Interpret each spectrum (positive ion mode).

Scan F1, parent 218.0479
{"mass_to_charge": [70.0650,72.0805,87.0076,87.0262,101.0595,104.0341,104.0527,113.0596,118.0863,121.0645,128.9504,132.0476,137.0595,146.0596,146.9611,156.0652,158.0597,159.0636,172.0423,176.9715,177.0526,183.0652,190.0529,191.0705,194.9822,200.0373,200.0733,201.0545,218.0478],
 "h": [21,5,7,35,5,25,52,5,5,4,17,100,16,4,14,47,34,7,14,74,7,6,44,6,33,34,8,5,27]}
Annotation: Tentative composition C8H12NO4S+. (p = 0.78). Retention time: 49 s.
Peaks: 218.0478 C8H12NO4S+ (precursor) | 200.0373 C8H10NO3S+ loss of H2O | 190.0529 C7H12NO3S+ loss of CO | 172.0423 C7H10NO2S+ loss of CH2O2 | 156.0652 C7H10NO3+ loss of CH2OS | 146.9611 C3HNO4S+• | 137.0595 C8H9O2+ loss of H3NO2S | 132.0476 C5H10NOS+ loss of C3H2O3 | 121.0645 C8H9O+ loss of H3NO3S | 118.0863 C5H12NO2+ loss of C3O2S | 113.0596 C6H9O2+ loss of C2H3NO2S | 104.0527 C4H10NS+ loss of C4H2O4 | 104.0341 C3H6NO3+ loss of C5H6OS | 101.0595 C5H9O2+ loss of C3H3NO2S | 87.0262 C4H7S+ loss of C4H5NO4 | 87.0076 C3H3O3+ loss of C5H9NOS | 72.0805 C4H10N+ loss of C4H2O4S | 70.0650 C4H8N+ loss of C4H4O4S

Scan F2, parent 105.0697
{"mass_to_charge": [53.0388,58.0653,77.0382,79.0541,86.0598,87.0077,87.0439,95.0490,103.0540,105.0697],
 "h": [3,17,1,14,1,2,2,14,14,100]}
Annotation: The ion is C8H9+. Retention time: 51 s.

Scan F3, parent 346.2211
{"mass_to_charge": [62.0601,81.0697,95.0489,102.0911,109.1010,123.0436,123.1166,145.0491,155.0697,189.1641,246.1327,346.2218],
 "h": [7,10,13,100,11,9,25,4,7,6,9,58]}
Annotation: Likely formula C17H31NO6 ([M+H]+, ion C17H32NO6+). (p = 0.80). Retention time: 51 s.
Peaks: 346.2218 C17H32NO6+ (precursor) | 246.1327 C11H20NO5+ loss of C6H12O | 189.1641 C14H21+ loss of C3H11NO6 | 155.0697 C8H11O3+ loss of C9H21NO3 | 145.0491 C6H9O4+ | 123.1166 C9H15+ | 123.0436 C7H7O2+ | 109.1010 C8H13+ | 102.0911 C5H12NO+ | 95.0489 C6H7O+ | 81.0697 C6H9+ | 62.0601 C2H8NO+

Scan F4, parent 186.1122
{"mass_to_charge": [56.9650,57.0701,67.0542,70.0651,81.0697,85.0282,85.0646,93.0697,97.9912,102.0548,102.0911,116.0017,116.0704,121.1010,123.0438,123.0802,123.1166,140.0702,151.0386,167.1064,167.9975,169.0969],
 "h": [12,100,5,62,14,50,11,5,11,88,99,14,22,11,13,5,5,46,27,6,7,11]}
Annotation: Likely formula C9H15NO3 ([M+H]+, ion C9H16NO3+). (p = 0.87). Retention time: 51 s.
Peaks: 140.0702 C7H10NO2+ loss of C2H6O | 123.0802 C8H11O+ loss of CH5NO2 | 123.0438 C7H7O2+ loss of C2H9NO | 116.0704 C5H10NO2+ loss of C4H6O | 102.0911 C5H12NO+ loss of C4H4O2 | 102.0548 C4H8NO2+ loss of C5H8O | 93.0697 C7H9+ loss of C2H7NO3 | 85.0646 C5H9O+ loss of C4H7NO2 | 85.0282 C4H5O2+ loss of C5H11NO | 81.0697 C6H9+ loss of C3H7NO3 | 70.0651 C4H8N+ loss of C5H8O3 | 67.0542 C5H7+ loss of C4H9NO3 | 57.0701 C4H9+ loss of C5H7NO3

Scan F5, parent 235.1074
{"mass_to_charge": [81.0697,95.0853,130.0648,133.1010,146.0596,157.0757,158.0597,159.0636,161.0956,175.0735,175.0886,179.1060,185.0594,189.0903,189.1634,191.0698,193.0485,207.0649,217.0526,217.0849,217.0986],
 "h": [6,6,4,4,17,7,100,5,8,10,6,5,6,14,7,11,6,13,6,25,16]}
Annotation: Likely formula C12H14N2O3 ([M+H]+, ion C12H15N2O3+). (p = 0.76). Retention time: 52 s.
Peaks: 191.0698 C11H11O3+ loss of CH4N2 | 179.1060 C11H15O2+ loss of CN2O | 161.0956 C11H13O+ loss of CH2N2O2 | 158.0597 C10H8NO+ loss of C2H7NO2 | 157.0757 C10H9N2+ loss of C2H6O3 | 146.0596 C9H8NO+ loss of C3H7NO2 | 133.1010 C10H13+ loss of C2H2N2O3 | 130.0648 C9H8N+ loss of C3H7NO3 | 95.0853 C7H11+ loss of C5H4N2O3 | 81.0697 C6H9+ loss of C6H6N2O3
Ranked candidates for C12H14N2O3 [M+H]+: Bacilsubteramide A, CC(=O)NCCC1(O)C(=O)Nc2ccccc21 (0.44) | other (0.56)

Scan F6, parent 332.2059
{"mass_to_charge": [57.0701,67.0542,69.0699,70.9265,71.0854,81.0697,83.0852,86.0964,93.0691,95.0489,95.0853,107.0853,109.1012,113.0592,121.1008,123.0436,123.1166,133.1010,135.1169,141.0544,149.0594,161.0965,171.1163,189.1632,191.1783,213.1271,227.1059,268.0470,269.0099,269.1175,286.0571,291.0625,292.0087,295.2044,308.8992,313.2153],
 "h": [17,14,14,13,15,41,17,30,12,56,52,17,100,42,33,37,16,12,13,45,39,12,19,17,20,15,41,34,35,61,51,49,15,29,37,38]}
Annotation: Tentative composition C16H30NO6+. This scan alone may not settle the call. (p = 0.83). Retention time: 52 s.
Peaks: 213.1271 C15H17O+ loss of CH13NO5 | 191.1783 C14H23+ loss of C2H7NO6 | 189.1632 C14H21+ loss of C2H9NO6 | 171.1163 C13H15+ loss of C3H15NO6 | 161.0965 C11H13O+ loss of C5H17NO5 | 149.0594 C9H9O2+ loss of C7H21NO4 | 141.0544 C7H9O3+ loss of C9H21NO3 | 135.1169 C10H15+ loss of C6H15NO6 | 133.1010 C10H13+ loss of C6H17NO6 | 123.1166 C9H15+ | 123.0436 C7H7O2+ | 121.1008 C9H13+ | 113.0592 C6H9O2+ | 109.1012 C8H13+ | 107.0853 C8H11+ | 95.0853 C7H11+ | 95.0489 C6H7O+ | 93.0691 C7H9+ | 83.0852 C6H11+ | 81.0697 C6H9+ | 71.0854 C5H11+ | 69.0699 C5H9+ | 67.0542 C5H7+ | 57.0701 C4H9+

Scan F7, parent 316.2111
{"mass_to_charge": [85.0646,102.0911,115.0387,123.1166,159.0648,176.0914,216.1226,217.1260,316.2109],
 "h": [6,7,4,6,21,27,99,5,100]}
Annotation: [M+H]+ of C16H29NO5; best candidate, uncertain: COC(=O)CCC(=O)OCCN1C(C)(C)CC(O)CC1(C)C. (p = 0.66). Retention time: 53 s.
Peaks: 316.2109 C16H30NO5+ (precursor) | 216.1226 C10H18NO4+ loss of C6H12O | 176.0914 C7H14NO4+ loss of C9H16O | 159.0648 C7H11O4+ loss of C9H19NO | 123.1166 C9H15+ loss of C7H15NO5 | 115.0387 C5H7O3+ | 102.0911 C5H12NO+ | 85.0646 C5H9O+
Ranked candidates for C16H29NO5 [M+H]+: COC(=O)CCC(=O)OCCN1C(C)(C)CC(O)CC1(C)C (0.66) | C=C(CC(=O)OC)OOCCN1C(C)(C)CC(O)CC1(C)C (0.06) | COC(=O)CCC(=O)OCCN1C(C)(C)CCC(O)C1(C)C (0.03) | other (0.25)

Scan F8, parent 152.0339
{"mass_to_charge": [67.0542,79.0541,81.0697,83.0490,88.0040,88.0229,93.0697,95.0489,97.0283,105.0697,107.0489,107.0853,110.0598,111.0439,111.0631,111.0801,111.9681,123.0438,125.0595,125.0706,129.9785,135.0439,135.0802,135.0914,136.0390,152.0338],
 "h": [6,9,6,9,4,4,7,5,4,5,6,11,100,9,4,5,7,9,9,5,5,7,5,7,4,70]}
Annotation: Unknown. Retention time: 54 s.

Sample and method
Sample origin: Alternaria
MS platform: Q Exactive
Study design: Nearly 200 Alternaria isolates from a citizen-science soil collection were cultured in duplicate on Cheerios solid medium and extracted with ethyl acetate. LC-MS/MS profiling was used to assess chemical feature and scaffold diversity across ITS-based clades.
Extract: ethyl acetate
Method: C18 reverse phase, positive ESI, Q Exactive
Time: 3 weeks
Material: fungal culture extract
Project: Chemical and Genetic Fungal Diversity
Repository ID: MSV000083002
